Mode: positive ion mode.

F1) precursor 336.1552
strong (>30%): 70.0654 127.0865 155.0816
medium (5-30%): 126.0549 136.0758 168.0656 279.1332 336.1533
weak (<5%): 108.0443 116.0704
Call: [M+H]+ of C16H21N3O5; probably Gly-Pro-Tyr, NCC(=O)N1CCCC1C(=O)NC(Cc1ccc(O)cc1)C(=O)O or a near isomer. Estimated probability 0.73. RT = 36 s.
Structure candidates for C16H21N3O5 [M+H]+, most likely first: Gly-Pro-Tyr, NCC(=O)N1CCCC1C(=O)NC(Cc1ccc(O)cc1)C(=O)O, p=0.73; other, p=0.27
Peak formulas, by exact mass: m/z 336.1533 C16H22N3O5+ (precursor); m/z 279.1332 C14H19N2O4+ (C2H3NO lost); m/z 168.0656 C8H10NO3+; m/z 155.0816 C7H11N2O2+; m/z 136.0758 C8H10NO+; m/z 127.0865 C6H11N2O+; m/z 126.0549 C6H8NO2+; m/z 70.0654 C4H8N+

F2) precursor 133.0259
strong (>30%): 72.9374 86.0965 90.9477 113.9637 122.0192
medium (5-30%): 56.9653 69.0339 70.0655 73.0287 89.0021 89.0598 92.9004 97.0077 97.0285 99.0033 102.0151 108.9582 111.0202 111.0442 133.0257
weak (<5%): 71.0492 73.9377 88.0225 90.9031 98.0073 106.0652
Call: Low-mass fragments fit 97.0285 C5H5O2+, 69.0339 C4H5O+. RT = 36 s

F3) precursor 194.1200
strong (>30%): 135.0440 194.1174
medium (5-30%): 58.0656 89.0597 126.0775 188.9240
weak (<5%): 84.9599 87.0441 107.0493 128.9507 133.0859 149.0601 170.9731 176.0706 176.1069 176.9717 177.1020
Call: C11H16NO2+; most likely C11H15NO2 as [M+H]+. No structure assigned. Estimated probability 0.80. RT = 36 s.
Structure candidates for C11H15NO2 [M+H]+, most likely first: Butyl 4-aminobenzoate, CCCCOC(=O)c1ccc(N)cc1, p=0.20; pentyl pyridine-4-carboxylate, CCCCCOC(=O)c1ccncc1, p=0.04; other, p=0.76
Peak formulas, by exact mass: m/z 194.1174 C11H16NO2+ (precursor); m/z 135.0440 C8H7O2+ (C3H9N lost); m/z 87.0441 C4H7O2+; m/z 58.0656 C3H8N+

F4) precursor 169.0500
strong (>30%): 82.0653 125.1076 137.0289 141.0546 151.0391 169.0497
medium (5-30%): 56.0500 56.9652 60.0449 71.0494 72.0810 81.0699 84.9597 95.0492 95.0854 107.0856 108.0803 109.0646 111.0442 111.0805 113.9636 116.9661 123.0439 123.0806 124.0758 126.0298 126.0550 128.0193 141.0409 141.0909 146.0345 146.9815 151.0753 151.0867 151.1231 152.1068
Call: C8H9O4+; most likely C8H8O4 as [M+H]+. No structure assigned. Some main peaks are unassigned, so the spectrum may be mixed. RT = 37 s

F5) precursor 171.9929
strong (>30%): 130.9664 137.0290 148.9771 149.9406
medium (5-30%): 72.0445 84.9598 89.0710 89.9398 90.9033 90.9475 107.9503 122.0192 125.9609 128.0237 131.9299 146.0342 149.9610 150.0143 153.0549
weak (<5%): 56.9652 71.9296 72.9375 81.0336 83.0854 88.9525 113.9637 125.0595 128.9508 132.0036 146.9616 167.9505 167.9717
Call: Reads as inorganic or metal-containing ion. Estimated probability 0.80. RT = 37 s

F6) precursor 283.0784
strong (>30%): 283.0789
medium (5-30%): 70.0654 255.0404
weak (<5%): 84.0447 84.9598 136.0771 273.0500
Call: Low-mass fragments fit 70.0654 C4H8N+. Often a marker: 70.0654 (proline immonium); isomers are possible. RT = 37 s

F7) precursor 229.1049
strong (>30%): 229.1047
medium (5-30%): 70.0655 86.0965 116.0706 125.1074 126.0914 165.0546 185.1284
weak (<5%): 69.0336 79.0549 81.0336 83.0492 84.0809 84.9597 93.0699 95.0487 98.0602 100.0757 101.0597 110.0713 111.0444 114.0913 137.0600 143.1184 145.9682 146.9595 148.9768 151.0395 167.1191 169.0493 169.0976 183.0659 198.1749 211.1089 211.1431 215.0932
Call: Low-mass fragments fit 169.0976 C8H13N2O2+, 126.0914 C7H12NO+, 125.1074 C7H13N2+, 110.0713 C5H8N3+, 101.0597 C5H9O2+, 100.0757 C5H10NO+, 98.0602 C5H8NO+, 86.0965 C5H12N+, 70.0655 C4H8N+. Often a marker: 86.0965 (leucine or isoleucine immonium), 70.0655 (proline immonium); isomers are possible. RT = 38 s

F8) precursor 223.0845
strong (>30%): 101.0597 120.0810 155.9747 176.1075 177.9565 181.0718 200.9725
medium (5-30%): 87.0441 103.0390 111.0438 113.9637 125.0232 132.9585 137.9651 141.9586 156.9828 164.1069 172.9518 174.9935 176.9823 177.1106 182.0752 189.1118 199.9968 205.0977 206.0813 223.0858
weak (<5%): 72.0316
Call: Ion formula C9H16KN2O2+; adduct and structure open. Another ion of the same compound would help confirm this. Some main peaks are unassigned, so the spectrum may be mixed. RT = 38 s

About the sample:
Organism or sample type: Homo sapiens
MS platform: Q Exactive
Extract: 80% methanol
Material: saliva
Time: 10:00 h
Data set: SEED - Saliva Dataset
